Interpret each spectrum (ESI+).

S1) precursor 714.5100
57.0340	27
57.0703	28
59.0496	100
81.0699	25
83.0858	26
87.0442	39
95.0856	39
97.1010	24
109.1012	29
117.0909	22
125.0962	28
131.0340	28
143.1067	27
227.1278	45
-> Tentative composition C39H72NO10+. Retention time: 357 s.

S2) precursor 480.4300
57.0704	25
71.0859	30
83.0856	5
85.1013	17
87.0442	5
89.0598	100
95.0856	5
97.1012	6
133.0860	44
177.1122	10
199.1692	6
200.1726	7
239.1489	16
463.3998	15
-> Small ions: 97.1012 C7H13+, 89.0598 C4H9O2+, 85.1013 C6H13+, 71.0859 C5H11+, 57.0704 C4H9+. Formula: undetermined. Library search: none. Retention time: 357 s.

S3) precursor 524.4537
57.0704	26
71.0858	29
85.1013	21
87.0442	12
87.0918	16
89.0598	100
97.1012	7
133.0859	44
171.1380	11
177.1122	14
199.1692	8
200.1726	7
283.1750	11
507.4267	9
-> Tentatively CCCCCCCCCCCCCCCCOCCOCCOCCOCCOCCOCCO or a related isomer (C28H58O7, [M+NH4]+). Class: Organooxygen compounds. Retention time: 357 s.
Possible structures for C28H58O7 [M+NH4]+ (probability): 63% CCCCCCCCCCCCCCCCOCCOCCOCCOCCOCCOCCO; 37% other

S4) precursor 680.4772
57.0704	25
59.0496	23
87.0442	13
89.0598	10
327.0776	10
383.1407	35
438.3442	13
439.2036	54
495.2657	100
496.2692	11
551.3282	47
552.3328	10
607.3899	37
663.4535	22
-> Mass differences fit NH3 to 663.4535. Fragment formulas: 607.3899 C38H56O4P+, 551.3282 C34H48O4P+, 495.2657 C30H40O4P+, 439.2036 C26H32O4P+, 383.1407 C22H24O4P+, 57.0704 C4H9+. [M+NH4]+ of C42H63O4P, probably Tris(2,4-di-tert-butylphenyl)phosphate, CC(C)(C)c1ccc(OP(=O)(Oc2ccc(C(C)(C)C)cc2C(C)(C)C)Oc2ccc(C(C)(C)C)cc2C(C)(C)C)c(C(C)(C)C)c1. Retention time: 357 s.
Possible structures for C42H63O4P [M+NH4]+ (probability): 82% Tris(2,4-di-tert-butylphenyl)phosphate, CC(C)(C)c1ccc(OP(=O)(Oc2ccc(C(C)(C)C)cc2C(C)(C)C)Oc2ccc(C(C)(C)C)cc2C(C)(C)C)c(C(C)(C)C)c1; 18% other

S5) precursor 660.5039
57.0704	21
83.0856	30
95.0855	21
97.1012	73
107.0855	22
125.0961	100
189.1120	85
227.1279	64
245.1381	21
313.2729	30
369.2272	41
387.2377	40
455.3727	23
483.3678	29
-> Peaks explained: 189.1120 C9H17O4+, 125.0961 C8H13O+. Tentative composition C36H70NO9+. Retention time: 358 s.

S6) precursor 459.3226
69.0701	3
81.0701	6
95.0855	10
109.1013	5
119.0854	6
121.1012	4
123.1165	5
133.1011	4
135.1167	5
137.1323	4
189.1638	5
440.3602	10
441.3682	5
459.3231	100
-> Tentative composition C30H44NaO2+. Another ion of the same compound would help confirm this. Retention time: 358 s.

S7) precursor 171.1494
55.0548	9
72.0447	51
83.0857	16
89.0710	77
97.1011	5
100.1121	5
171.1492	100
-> Main product ions: 89.0710 C3H9N2O+, 83.0857 C6H11+, 72.0447 C3H6NO+, 55.0548 C4H7+. Ion C9H19N2O+, likely [M+H]+ of C9H18N2O; structure open. Retention time: 358 s.
Possible structures for C9H18N2O [M+H]+ (probability): 28% 3-Cyclohexyl-1,1-dimethylurea, CN(C)C(=O)NC1CCCCC1; 72% other

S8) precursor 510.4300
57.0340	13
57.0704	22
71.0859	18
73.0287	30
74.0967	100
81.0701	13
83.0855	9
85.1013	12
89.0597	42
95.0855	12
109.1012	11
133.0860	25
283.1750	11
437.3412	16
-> Small ions: 89.0597 C4H9O2+, 74.0967 C4H12N+, 73.0287 C3H5O2+, 71.0859 C5H11+, 57.0704 C4H9+. Formula: undetermined. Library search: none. Retention time: 358 s.

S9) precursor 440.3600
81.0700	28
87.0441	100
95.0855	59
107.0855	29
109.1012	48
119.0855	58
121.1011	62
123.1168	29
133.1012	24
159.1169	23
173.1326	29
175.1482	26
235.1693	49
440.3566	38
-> Small ions: 173.1326 C13H17+, 119.0855 C9H11+, 109.1012 C8H13+, 95.0855 C7H11+, 87.0441 C4H7O2+. Formula: undetermined. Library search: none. Retention time: 358 s.

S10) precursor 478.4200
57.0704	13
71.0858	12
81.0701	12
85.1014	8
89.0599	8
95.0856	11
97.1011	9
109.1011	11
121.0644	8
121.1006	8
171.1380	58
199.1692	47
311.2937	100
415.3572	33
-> Small ions: 109.1011 C8H13+, 95.0856 C7H11+, 81.0701 C6H9+, 71.0858 C5H11+, 57.0704 C4H9+. Formula: undetermined. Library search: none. Retention time: 359 s.

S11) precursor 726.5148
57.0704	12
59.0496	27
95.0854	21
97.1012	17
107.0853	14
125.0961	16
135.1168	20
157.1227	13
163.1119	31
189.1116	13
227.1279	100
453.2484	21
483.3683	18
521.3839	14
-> Assigned ions: 227.1279 C12H19O4+, 163.1119 C11H15O+. Ion C40H72NO10+, likely [M+NH4]+ of C40H68O10; structure open. Retention time: 360 s.

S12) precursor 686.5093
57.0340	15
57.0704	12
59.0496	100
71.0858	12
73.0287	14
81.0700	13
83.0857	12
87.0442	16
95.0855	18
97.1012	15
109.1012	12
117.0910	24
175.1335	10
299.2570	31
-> Small ions: 97.1012 C7H13+, 95.0855 C7H11+, 87.0442 C4H7O2+, 59.0496 C3H7O+, 57.0340 C3H5O+. Candidate ion formulas, none certain: C38H73NO7P+ (100% of fragment height). If right, neutral C38H72NO7P, [M+H]+. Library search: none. Retention time: 360 s.

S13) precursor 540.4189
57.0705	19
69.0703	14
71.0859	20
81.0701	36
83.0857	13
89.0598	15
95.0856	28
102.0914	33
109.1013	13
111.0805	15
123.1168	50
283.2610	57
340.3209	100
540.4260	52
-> Small ions: 123.1168 C9H15+, 95.0856 C7H11+, 81.0701 C6H9+, 71.0859 C5H11+, 57.0705 C4H9+. Formula: undetermined. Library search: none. Retention time: 362 s.

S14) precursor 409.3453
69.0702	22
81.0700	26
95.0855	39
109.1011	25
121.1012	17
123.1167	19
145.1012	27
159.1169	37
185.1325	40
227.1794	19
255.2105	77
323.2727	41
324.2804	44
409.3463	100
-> Tentative composition C29H45O+. Retention time: 362 s.

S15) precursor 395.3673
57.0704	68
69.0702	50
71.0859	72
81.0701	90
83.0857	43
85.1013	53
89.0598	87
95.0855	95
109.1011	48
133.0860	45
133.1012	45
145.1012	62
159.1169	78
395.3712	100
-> Small ions: 159.1169 C12H15+, 95.0855 C7H11+, 89.0598 C4H9O2+, 81.0701 C6H9+, 71.0859 C5H11+. Formula: undetermined. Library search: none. Retention time: 362 s.

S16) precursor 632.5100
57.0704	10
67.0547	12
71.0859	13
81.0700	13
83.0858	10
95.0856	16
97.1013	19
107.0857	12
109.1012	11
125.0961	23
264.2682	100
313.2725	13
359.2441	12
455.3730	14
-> Ion formula C35H70NO8+; adduct and structure open. This scan alone may not settle the call. Retention time: 363 s.

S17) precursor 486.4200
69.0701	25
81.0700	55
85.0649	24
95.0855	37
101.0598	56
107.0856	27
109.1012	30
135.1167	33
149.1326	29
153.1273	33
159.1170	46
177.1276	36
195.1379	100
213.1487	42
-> Small ions: 159.1170 C12H15+, 135.1167 C10H15+, 109.1012 C8H13+, 95.0855 C7H11+, 81.0700 C6H9+. Formula: undetermined. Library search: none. Retention time: 363 s.

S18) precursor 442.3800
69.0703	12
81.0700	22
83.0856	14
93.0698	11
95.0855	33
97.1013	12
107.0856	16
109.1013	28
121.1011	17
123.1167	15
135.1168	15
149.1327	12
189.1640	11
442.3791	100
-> Small ions: 135.1168 C10H15+, 109.1013 C8H13+, 107.0856 C8H11+, 95.0855 C7H11+, 81.0700 C6H9+. Candidate ion formulas, none certain: C26H53NO2P+ (100% of fragment height). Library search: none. Retention time: 364 s.

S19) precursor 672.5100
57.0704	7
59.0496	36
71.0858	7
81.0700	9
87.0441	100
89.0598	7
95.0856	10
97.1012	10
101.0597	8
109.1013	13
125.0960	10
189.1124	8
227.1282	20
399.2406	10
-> Small ions: 109.1013 C8H13+, 97.1012 C7H13+, 95.0856 C7H11+, 87.0441 C4H7O2+, 59.0496 C3H7O+. Formula: undetermined. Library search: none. Retention time: 365 s.

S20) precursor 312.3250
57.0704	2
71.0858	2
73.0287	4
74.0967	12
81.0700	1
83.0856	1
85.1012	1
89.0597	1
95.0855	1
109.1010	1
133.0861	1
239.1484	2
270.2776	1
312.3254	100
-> Ion formula C20H42NO+; adduct and structure open. This scan alone may not settle the call. Retention time: 365 s.

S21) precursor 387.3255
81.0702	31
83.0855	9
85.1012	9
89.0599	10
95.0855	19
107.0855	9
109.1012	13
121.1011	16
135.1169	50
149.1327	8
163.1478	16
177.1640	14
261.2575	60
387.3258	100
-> Tentative composition C26H43O2+. Retention time: 366 s.

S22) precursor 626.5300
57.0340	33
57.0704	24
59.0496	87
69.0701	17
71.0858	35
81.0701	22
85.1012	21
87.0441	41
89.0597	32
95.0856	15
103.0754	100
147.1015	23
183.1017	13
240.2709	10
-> Small ions: 89.0597 C4H9O2+, 87.0441 C4H7O2+, 71.0858 C5H11+, 59.0496 C3H7O+, 57.0340 C3H5O+. Formula: undetermined. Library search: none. Retention time: 366 s.

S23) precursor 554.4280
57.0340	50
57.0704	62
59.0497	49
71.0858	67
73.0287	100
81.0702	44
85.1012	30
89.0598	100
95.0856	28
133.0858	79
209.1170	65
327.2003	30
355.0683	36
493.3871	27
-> Small ions: 89.0598 C4H9O2+, 73.0287 C3H5O2+, 71.0858 C5H11+, 57.0704 C4H9+, 57.0340 C3H5O+. Formula: undetermined. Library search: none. Retention time: 367 s.

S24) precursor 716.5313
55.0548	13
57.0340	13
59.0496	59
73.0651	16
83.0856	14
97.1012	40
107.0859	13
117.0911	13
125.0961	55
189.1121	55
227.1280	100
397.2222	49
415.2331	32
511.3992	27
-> Tentative composition C39H74NO10+. Retention time: 368 s.

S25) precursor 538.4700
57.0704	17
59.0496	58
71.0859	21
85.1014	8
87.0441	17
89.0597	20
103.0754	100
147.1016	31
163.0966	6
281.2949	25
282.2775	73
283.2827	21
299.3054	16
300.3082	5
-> Tentative composition C29H64NO7+. This scan alone may not settle the call. Retention time: 369 s.

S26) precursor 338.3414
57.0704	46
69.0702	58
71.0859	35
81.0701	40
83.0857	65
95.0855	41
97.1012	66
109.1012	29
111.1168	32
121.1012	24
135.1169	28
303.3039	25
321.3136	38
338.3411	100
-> Mass differences fit H2O + NH3 to 303.3039. Ion C22H44NO+, likely [M+H]+ of C22H43NO; structure open. Retention time: 370 s.

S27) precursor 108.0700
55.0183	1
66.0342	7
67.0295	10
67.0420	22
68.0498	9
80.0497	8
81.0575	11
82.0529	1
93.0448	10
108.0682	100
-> Small ions: 93.0448 C5H5N2+, 80.0497 C5H6N+, 68.0498 C4H6N+, 67.0295 C3H3N2+, 66.0342 C4H4N+. Formula: undetermined. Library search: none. Retention time: 371 s.

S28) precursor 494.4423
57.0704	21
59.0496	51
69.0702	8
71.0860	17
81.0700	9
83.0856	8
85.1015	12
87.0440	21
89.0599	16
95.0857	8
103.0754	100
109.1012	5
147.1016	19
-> Ion C27H60NO6+, likely [M+NH4]+ of C27H56O6; structure open. Retention time: 372 s.
Possible structures for C27H56O6 [M+NH4]+ (probability): 35% CCCCCCCCCCCCCCCCOCCOCCOCCOCCOCCOC; 3% CCCCCCCCCCCCCCCCOCC(COCCOCCOCCOC)OC (in silico); 62% other

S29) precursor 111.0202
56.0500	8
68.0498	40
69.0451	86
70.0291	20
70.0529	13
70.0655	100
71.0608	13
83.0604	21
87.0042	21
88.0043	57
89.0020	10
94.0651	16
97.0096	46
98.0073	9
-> Formula: undetermined. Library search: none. Retention time: 372 s.

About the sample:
Source: Homo sapiens
Mass spectrometer: Q Exactive
Sample: method: C18 positive ESI, Q Exactive
Project: Amerindians UrbanizationGradient
Keywords: feces, urine, skin, urban
